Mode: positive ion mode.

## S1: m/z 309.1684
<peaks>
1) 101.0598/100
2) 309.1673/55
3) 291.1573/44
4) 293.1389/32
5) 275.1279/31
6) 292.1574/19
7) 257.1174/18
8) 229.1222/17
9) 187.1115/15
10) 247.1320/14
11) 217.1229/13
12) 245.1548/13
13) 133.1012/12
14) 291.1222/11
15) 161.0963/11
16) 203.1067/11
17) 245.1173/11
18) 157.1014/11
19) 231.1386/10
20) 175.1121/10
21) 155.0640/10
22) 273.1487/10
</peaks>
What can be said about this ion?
By mass alone: 157.1014 C12H13+, 133.1012 C10H13+, 101.0598 C5H9O2+. Elutes at 365 s.

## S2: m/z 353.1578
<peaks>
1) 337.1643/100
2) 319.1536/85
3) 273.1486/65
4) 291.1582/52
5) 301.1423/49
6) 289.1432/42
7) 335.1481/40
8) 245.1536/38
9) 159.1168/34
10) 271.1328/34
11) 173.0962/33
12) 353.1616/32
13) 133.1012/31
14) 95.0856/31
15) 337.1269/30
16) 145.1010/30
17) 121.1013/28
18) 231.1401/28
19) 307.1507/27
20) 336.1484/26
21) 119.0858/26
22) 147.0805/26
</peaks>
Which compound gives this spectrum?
Probably not a sample metabolite as such: calcium adduct ion, CaC12H29N2O7+. Estimated probability 0.67. Elutes at 365 s.

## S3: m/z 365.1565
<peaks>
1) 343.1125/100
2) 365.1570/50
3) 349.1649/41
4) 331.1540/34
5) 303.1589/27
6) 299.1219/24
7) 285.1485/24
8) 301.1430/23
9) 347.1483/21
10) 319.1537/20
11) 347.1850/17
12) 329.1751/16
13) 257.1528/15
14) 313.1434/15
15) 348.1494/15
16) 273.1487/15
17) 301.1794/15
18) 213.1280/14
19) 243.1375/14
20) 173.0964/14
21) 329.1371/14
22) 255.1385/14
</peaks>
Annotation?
Unknown. Elutes at 367 s.

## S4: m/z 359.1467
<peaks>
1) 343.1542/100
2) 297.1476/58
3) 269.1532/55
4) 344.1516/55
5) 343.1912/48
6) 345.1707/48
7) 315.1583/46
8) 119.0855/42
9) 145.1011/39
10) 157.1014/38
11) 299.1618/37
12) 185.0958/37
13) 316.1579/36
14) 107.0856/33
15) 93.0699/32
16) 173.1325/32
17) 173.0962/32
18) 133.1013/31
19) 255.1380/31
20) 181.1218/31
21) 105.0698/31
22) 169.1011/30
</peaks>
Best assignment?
By mass alone: 173.1325 C13H17+, 169.1011 C13H13+, 157.1014 C12H13+, 145.1011 C11H13+, 133.1013 C10H13+, 119.0855 C9H11+, 107.0856 C8H11+, 105.0698 C8H9+, 93.0699 C7H9+. Elutes at 370 s.

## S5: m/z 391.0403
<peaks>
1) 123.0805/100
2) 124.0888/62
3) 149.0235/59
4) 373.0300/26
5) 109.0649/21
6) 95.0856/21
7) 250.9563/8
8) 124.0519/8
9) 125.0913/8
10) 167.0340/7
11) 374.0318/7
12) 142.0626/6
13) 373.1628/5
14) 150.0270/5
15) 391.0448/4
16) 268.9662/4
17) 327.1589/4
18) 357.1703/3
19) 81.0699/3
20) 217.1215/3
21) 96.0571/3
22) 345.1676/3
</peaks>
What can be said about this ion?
By mass alone: 109.0649 C7H9O+, 95.0856 C7H11+. Elutes at 372 s.

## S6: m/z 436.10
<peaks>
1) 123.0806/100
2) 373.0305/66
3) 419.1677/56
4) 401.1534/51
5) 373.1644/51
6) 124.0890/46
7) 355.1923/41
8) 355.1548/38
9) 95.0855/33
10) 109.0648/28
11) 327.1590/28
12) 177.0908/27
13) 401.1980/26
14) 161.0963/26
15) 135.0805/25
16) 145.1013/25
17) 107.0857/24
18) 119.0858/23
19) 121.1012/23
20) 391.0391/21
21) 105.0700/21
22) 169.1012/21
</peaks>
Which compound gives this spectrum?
By mass alone: 169.1012 C13H13+, 145.1013 C11H13+, 123.0806 C8H11O+, 121.1012 C9H13+, 119.0858 C9H11+, 107.0857 C8H11+, 105.0700 C8H9+, 95.0855 C7H11+. Elutes at 372 s.

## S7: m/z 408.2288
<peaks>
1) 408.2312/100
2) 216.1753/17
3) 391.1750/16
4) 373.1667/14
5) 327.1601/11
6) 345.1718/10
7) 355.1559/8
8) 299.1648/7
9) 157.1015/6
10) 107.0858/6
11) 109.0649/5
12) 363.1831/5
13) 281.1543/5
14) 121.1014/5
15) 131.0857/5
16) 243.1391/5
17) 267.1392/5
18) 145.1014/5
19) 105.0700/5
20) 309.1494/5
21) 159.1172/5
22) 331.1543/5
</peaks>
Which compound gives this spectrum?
By mass alone: 159.1172 C12H15+, 157.1015 C12H13+, 145.1014 C11H13+, 131.0857 C10H11+, 121.1014 C9H13+, 109.0649 C7H9O+, 107.0858 C8H11+, 105.0700 C8H9+. Elutes at 374 s.

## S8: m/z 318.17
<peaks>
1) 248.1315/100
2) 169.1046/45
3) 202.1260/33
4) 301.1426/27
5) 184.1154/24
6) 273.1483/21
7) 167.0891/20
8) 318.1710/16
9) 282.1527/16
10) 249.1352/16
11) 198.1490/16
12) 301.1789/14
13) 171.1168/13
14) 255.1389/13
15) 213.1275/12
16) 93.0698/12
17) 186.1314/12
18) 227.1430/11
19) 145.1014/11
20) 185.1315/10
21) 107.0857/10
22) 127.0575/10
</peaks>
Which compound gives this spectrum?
By mass alone: 171.1168 C13H15+, 145.1014 C11H13+, 107.0857 C8H11+, 93.0698 C7H9+. Elutes at 375 s.

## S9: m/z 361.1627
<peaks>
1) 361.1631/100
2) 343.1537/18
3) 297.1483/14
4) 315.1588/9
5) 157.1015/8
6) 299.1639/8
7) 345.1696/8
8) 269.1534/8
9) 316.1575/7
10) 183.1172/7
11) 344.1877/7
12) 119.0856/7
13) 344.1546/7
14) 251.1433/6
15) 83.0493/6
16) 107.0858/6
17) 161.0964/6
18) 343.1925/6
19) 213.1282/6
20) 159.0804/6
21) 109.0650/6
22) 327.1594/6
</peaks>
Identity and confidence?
By mass alone: 157.1015 C12H13+, 119.0856 C9H11+, 109.0650 C7H9O+, 107.0858 C8H11+, 83.0493 C5H7O+. Elutes at 376 s.

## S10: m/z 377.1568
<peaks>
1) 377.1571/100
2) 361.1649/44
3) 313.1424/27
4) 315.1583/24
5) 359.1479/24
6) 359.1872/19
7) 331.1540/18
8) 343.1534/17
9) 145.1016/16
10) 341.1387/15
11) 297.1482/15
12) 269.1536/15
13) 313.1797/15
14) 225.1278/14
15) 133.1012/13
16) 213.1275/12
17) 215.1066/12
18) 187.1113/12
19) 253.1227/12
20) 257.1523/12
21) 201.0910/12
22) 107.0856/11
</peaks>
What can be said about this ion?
By mass alone: 145.1016 C11H13+, 133.1012 C10H13+, 107.0856 C8H11+. Elutes at 377 s.

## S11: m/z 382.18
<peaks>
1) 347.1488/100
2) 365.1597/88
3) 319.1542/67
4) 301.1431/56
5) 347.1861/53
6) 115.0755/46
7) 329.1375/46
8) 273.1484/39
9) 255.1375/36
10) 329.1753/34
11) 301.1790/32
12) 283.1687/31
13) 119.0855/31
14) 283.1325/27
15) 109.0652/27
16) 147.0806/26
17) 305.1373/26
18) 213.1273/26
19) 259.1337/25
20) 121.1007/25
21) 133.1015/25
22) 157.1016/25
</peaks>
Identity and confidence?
Probably not a sample metabolite as such: calcium adduct ion, CaC16H35O5Cl+. Estimated probability 0.56. Elutes at 378 s.

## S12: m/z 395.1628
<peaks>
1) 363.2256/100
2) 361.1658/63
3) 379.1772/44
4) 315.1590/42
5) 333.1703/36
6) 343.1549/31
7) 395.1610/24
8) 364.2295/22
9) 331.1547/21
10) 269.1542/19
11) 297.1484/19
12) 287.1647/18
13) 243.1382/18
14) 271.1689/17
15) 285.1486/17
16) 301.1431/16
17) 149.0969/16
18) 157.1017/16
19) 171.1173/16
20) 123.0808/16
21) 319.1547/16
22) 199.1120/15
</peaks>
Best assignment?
By mass alone: 171.1173 C13H15+, 157.1017 C12H13+, 149.0969 C10H13O+, 123.0808 C8H11O+. Elutes at 380 s.

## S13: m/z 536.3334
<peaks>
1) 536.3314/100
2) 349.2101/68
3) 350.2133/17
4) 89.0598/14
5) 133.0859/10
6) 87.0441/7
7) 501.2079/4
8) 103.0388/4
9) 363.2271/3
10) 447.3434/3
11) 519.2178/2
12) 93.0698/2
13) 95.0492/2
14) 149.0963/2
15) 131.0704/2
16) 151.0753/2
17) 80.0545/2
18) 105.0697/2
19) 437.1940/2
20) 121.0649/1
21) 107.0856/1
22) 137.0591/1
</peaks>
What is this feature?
By mass alone: 103.0388 C4H7O3+, 89.0598 C4H9O2+, 87.0441 C4H7O2+. Commonly read as 89.0598 (polyethylene glycol unit), though other structures fit. Elutes at 381 s.

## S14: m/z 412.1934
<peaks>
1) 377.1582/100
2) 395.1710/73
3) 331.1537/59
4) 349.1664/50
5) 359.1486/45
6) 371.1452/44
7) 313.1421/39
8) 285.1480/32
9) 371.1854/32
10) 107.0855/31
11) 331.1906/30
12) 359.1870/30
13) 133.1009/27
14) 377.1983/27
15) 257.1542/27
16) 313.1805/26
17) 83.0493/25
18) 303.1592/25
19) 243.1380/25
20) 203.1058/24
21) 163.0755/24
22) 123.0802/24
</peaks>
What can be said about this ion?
By mass alone: 133.1009 C10H13+, 107.0855 C8H11+, 83.0493 C5H7O+. Elutes at 382 s.

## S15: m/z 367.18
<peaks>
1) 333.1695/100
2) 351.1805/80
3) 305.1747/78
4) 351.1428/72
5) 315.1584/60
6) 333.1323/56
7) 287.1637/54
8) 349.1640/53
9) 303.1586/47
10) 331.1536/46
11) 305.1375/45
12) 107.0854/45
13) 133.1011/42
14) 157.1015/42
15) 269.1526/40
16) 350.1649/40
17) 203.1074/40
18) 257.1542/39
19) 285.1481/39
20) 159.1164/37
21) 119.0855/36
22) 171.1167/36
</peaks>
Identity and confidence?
Likely metal adduct ion. Estimated probability 0.53. Elutes at 383 s.

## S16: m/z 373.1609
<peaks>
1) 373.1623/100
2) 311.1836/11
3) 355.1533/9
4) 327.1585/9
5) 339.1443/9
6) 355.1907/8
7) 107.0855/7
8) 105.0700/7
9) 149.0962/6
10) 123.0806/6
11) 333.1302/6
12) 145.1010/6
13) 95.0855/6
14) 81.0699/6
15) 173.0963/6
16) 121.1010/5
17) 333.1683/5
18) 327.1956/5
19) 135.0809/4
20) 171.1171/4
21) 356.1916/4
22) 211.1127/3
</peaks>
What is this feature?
By mass alone: 171.1171 C13H15+, 145.1010 C11H13+, 135.0809 C9H11O+, 123.0806 C8H11O+, 121.1010 C9H13+, 107.0855 C8H11+, 105.0700 C8H9+, 95.0855 C7H11+, 81.0699 C6H9+. Elutes at 386 s.

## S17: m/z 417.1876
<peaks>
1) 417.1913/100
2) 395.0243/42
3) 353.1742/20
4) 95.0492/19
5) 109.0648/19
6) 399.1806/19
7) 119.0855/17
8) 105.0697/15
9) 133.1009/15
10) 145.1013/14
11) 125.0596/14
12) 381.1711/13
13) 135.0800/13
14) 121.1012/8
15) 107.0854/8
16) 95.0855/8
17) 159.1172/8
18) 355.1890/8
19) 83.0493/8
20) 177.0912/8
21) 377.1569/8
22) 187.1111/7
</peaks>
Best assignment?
By mass alone: 159.1172 C12H15+, 145.1013 C11H13+, 133.1009 C10H13+, 121.1012 C9H13+, 119.0855 C9H11+, 107.0854 C8H11+, 105.0697 C8H9+, 95.0855 C7H11+, 95.0492 C6H7O+, 83.0493 C5H7O+. Elutes at 387 s.

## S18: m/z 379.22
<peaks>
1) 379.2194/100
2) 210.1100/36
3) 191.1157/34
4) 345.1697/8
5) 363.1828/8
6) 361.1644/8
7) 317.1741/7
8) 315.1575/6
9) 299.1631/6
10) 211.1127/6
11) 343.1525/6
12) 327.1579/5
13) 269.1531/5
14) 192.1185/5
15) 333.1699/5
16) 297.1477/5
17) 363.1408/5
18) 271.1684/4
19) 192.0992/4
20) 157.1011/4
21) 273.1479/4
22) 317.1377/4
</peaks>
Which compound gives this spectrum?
By mass alone: 157.1011 C12H13+. Elutes at 389 s.

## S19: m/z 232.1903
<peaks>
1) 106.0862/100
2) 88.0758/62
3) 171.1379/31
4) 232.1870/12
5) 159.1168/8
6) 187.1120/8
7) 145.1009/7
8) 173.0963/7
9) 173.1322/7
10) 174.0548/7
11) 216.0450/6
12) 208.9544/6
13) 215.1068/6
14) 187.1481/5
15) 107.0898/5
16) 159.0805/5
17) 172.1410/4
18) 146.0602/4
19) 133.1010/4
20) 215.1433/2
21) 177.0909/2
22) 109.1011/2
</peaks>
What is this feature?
By mass alone: 106.0862 C4H12NO2+, 88.0758 C4H10NO+. Elutes at 390 s.

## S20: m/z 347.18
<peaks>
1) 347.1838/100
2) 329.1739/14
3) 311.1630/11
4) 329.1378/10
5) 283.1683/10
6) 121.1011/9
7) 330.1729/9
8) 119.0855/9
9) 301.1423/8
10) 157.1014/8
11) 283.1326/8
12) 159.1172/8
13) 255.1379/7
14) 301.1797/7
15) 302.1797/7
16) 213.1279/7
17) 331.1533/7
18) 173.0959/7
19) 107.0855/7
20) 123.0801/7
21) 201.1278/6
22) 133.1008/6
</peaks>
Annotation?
By mass alone: 159.1172 C12H15+, 157.1014 C12H13+, 133.1008 C10H13+, 121.1011 C9H13+, 119.0855 C9H11+, 107.0855 C8H11+. Elutes at 391 s.

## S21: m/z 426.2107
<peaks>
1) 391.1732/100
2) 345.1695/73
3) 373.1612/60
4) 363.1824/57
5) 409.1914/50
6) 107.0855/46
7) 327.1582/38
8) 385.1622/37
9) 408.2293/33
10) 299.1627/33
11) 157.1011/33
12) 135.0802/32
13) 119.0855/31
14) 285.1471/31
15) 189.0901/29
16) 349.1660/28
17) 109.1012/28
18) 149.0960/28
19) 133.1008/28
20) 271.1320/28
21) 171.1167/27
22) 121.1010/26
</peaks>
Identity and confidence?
By mass alone: 171.1167 C13H15+, 157.1011 C12H13+, 133.1008 C10H13+, 121.1010 C9H13+, 119.0855 C9H11+, 109.1012 C8H13+, 107.0855 C8H11+. Elutes at 391 s.

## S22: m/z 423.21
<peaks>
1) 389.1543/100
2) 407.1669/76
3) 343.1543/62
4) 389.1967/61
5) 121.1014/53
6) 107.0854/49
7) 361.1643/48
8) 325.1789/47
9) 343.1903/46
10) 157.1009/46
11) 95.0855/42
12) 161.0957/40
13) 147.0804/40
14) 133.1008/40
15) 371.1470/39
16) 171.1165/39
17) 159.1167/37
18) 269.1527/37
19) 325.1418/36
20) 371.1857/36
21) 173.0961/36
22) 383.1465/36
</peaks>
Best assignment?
By mass alone: 171.1165 C13H15+, 159.1167 C12H15+, 157.1009 C12H13+, 133.1008 C10H13+, 121.1014 C9H13+, 107.0854 C8H11+, 95.0855 C7H11+. Elutes at 393 s.

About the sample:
Source given for the study: environmental samples
Mass spectrometer: Q Exactive
Preparation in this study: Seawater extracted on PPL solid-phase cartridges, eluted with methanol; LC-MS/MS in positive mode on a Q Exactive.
Material: seawater dissolved organic matter
Extract: PPL solid-phase extraction
Method: positive mode
Data set: Marine DOM Hawaii K-Bay Survey
